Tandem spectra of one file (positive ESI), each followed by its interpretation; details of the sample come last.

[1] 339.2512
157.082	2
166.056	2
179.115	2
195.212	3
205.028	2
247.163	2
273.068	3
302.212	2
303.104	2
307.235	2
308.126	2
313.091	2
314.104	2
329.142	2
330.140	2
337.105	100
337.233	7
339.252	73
Best ion formula, uncertain: C18H36NaO4+. This scan alone may not settle the call. RT = 3.9 min

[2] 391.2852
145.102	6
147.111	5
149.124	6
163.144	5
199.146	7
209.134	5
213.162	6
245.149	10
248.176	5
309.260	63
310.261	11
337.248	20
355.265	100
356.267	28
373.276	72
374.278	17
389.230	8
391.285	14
[M+H]+ of C24H38O4; best candidate, uncertain: 12-Ketolithocholic acid, CC(CCC(=O)O)C1CCC2C3CCC4CC(O)CCC4(C)C3CC(=O)C12C. Confidence 0.58. RT = 4.0 min.
Possible structures for C24H38O4 [M+H]+ (probability): 12-Ketolithocholic acid, CC(CCC(=O)O)C1CCC2C3CCC4CC(O)CCC4(C)C3CC(=O)C12C (0.58); CC(CCC(=O)O)C1CCC2C3CCC4CCCCC4(C)C3C(=O)C(O)C12C (0.07); 3beta-Hydroxy-11-oxo-5beta-cholan-24-oic Acid, CC(CCC(=O)O)C1CCC2C3CCC4CC(O)CCC4(C)C3C(=O)CC12C (0.04); 3a,7k-chenodeoxy-cholic-acid, CC(CCC(=O)O)C1CCC2C3C(=O)CC4CC(O)CCC4(C)C3CCC12C (0.04); 7beta-Hydroxy-12-oxo-5beta-cholan-24-oic Acid, CC(CCC(=O)O)C1CCC2C3C(O)CC4CCCCC4(C)C3CC(=O)C12C (0.04); none of these (0.23)
Annotated peaks: 391.285 = precursor; 373.276 = C24H37O3+; 355.265 = C24H35O2+; 337.248 = C24H33O+; 213.162 = C16H21+; 199.146 = C15H19+; 145.102 = C11H13+

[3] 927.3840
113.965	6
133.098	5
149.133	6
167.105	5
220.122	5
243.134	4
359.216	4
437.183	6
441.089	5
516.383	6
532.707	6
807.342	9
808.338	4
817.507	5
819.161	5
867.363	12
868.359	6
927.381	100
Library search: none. Formula: undetermined. Neutral losses: C2H4O2 to 867.363. Small ions: 149.133 C11H17+. RT = 4.0 min

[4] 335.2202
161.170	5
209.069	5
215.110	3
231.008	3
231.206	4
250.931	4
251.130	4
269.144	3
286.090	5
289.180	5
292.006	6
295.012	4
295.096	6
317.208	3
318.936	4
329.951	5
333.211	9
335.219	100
Best ion formula, uncertain: C18H32NaO4+. This scan alone may not settle the call. RT = 4.1 min

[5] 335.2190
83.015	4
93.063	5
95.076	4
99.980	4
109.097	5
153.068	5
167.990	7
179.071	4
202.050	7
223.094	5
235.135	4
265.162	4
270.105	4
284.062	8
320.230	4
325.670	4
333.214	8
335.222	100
Best ion formula, uncertain: C18H32NaO4+. This scan alone may not settle the call. RT = 4.1 min

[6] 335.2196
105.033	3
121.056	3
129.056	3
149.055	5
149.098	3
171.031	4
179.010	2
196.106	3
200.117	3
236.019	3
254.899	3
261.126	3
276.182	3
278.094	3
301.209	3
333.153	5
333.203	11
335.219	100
Best ion formula, uncertain: C18H32NaO4+. This scan alone may not settle the call. RT = 4.1 min

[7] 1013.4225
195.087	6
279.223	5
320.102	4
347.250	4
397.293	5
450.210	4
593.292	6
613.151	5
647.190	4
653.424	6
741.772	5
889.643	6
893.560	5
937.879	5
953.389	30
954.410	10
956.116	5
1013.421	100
Best ion formula, uncertain: C46H70NaO23+. This scan alone may not settle the call. Confidence 0.72. RT = 4.1 min.
Annotated peaks: 1013.421 = precursor; 953.389 = C44H66NaO21+; 613.151 = C21H34NaO19+; 195.087 = C7H15O6+

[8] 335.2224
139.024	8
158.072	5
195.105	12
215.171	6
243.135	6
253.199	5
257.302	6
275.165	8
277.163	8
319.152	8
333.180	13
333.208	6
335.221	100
Best ion formula, uncertain: C18H32NaO4+. This scan alone may not settle the call. RT = 4.1 min

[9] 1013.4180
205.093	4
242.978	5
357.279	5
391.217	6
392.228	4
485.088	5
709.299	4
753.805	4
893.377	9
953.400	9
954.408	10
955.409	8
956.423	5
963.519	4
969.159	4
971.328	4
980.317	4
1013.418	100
Best ion formula, uncertain: C46H70NaO23+. This scan alone may not settle the call. Confidence 0.72. RT = 4.1 min.
Annotated peaks: 1013.418 = precursor; 357.279 = C24H37O2+

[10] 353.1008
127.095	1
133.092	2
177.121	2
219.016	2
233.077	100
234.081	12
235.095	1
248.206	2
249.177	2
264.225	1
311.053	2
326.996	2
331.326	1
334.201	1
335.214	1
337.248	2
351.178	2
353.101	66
C18H18NaO6+; most likely C18H18O6 as [M+Na]+. No structure assigned. This scan alone may not settle the call. Confidence 0.91. RT = 4.3 min.
Possible structures for C18H18O6 [M+Na]+ (probability): 4-(2-hydroxybenzoyl)oxybutyl 2-hydroxybenzoate, O=C(OCCCCOC(=O)c1ccccc1O)c1ccccc1O (in silico) (0.14); 3-(2-hydroxybenzoyl)oxybutyl 2-hydroxybenzoate, CC(CCOC(=O)c1ccccc1O)OC(=O)c1ccccc1O (0.05); none of these (0.81)

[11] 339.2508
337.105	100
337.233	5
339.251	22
Best ion formula, uncertain: C18H36NaO4+. Some main peaks are unassigned, so the spectrum may be mixed. RT = 4.3 min

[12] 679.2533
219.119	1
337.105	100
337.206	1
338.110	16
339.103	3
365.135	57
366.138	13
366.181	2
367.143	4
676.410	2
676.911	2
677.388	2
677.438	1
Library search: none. Formula candidates: C40H39O10+ (score 0.39, explains 80%). RT = 4.5 min

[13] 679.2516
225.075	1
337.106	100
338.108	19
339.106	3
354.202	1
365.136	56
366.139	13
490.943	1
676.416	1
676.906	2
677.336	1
Best ion formula, uncertain: C38H40NaO10+. Another ion of the same compound would help confirm this. Confidence 0.59. RT = 4.5 min

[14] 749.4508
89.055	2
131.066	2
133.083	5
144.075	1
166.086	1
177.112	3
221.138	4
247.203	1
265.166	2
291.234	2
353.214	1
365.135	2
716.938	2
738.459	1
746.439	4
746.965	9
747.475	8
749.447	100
Best ion formula, uncertain: C34H69O17+. RT = 4.6 min

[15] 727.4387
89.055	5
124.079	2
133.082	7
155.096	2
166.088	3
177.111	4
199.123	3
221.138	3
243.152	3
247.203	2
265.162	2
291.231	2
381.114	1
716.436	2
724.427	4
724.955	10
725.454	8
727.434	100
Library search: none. Formula: undetermined. RT = 4.6 min

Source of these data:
Organism or sample type: Homo sapiens
MS platform: maXis
Material: feces
Clinical group: healthy
Title: DrugMetabolism
